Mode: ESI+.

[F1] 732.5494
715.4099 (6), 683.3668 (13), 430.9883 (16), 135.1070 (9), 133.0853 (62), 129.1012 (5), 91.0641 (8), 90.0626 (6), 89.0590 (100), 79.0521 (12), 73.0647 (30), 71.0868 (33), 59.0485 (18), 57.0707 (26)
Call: [M+NH4]+ of C36H74O13; a weak lead is CCCCCCCCCCCCOCCOCCOCCOCCOCCOCCOCCOCCOCCOCCOCCOCCO or something close to it. A better scan would help confirm this. Retention time: 1.9 min.
Fragment ions: 57.0707 C4H9+ | 59.0485 C3H7O+ | 73.0647 C4H9O+ | 89.0590 C4H9O2+ | 133.0853 C6H13O3+
Ranked candidates for C36H74O13 [M+NH4]+: CCCCCCCCCCCCOCCOCCOCCOCCOCCOCCOCCOCCOCCOCCOCCOCCO (0.65) | CCCCCCCOCCOCCOCCOCCOCCOCCOCCOCCOCCOCCOCCOCCOCC(C)CC (0.03) | CCCCCCCOCCOCCOCCOCCOCCOCCOCCOCCOCCOCCOCCOCCOCCCCC (0.03) | something else (0.29)

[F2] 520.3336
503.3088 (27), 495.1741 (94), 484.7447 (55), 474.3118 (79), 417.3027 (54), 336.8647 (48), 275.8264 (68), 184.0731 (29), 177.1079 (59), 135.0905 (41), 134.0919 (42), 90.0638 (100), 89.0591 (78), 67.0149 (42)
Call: Ion formula C22H50NO12+; adduct and structure open. A better scan would help confirm this. Much of the strong signal is not assigned to this ion. Retention time: 3.3 min.

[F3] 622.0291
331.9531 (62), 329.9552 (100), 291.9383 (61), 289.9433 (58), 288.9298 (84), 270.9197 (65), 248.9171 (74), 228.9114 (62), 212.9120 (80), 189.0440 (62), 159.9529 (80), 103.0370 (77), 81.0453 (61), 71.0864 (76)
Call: Fragments with one fitting formula: 81.0453 C4H5N2+, 71.0864 C5H11+. No confident formula. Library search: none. Retention time: 3.6 min.

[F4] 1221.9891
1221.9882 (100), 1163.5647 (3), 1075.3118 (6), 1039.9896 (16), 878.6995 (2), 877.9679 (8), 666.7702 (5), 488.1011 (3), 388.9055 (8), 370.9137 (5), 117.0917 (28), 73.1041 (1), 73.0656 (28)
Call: Fragments with one fitting formula: 117.0917 C6H13O2+, 73.0656 C4H9O+. No confident formula. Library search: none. Retention time: 3.9 min.

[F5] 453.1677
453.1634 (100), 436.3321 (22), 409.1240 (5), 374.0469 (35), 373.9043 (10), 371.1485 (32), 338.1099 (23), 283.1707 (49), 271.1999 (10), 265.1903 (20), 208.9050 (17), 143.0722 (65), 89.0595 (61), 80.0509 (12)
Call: Fragments with one fitting formula: 89.0595 C4H9O2+. Commonly read as 89.0595 (polyethylene glycol unit), though other structures fit. No confident formula. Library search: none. Retention time: 4.2 min.

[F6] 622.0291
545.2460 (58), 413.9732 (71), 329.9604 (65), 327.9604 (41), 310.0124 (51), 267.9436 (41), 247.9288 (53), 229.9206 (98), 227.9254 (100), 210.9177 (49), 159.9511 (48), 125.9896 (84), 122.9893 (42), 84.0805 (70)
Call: Fragments with one fitting formula: 84.0805 C5H10N+. Commonly read as 84.0805 (lysine or pipecolate immonium), though other structures fit. No confident formula. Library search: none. Retention time: 4.4 min.

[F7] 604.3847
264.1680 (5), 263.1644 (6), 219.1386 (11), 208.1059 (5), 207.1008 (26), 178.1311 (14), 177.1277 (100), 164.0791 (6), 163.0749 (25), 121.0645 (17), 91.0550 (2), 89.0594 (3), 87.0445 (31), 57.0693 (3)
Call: Likely Cc1cc(CCC(=O)OCCOCCOCCOC(=O)CCc2cc(C)c(O)c(C(C)(C)C)c2)cc(C(C)(C)C)c1O (C34H50O8, [M+NH4]+). Retention time: 5.1 min.
Fragment ions: 87.0445 C4H7O2+ | 121.0645 C8H9O+ | 163.0749 C10H11O2+ | 177.1277 C12H17O+ from *Cc1cc(C)c(O)c(C(C)(C)C)c1 | 207.1008 C12H15O3+ | 219.1386 C14H19O2+ from *C(=O)CCc1cc(C)c(O)c(C(C)(C)C)c1 | 263.1644 C16H23O3+ from *CCOC(=O)CCc1cc(C)c(O)c(C(C)(C)C)c1
Ranked candidates for C34H50O8 [M+NH4]+: Cc1cc(CCC(=O)OCCOCCOCCOC(=O)CCc2cc(C)c(O)c(C(C)(C)C)c2)cc(C(C)(C)C)c1O (0.84) | something else (0.16)

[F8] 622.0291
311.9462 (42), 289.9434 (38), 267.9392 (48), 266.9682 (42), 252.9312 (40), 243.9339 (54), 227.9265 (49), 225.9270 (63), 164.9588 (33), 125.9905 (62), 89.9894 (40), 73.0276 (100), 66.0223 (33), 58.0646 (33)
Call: Fragments with one fitting formula: 73.0276 C3H5O2+, 58.0646 C3H8N+. No confident formula. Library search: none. Retention time: 5.1 min.

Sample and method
MS platform: 6545 Q-TOF LC/MS
Study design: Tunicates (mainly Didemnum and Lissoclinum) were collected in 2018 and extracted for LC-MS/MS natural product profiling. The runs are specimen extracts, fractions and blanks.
Method: Agilent 6545 Q-TOF LC/MS
Run type: blank
Project: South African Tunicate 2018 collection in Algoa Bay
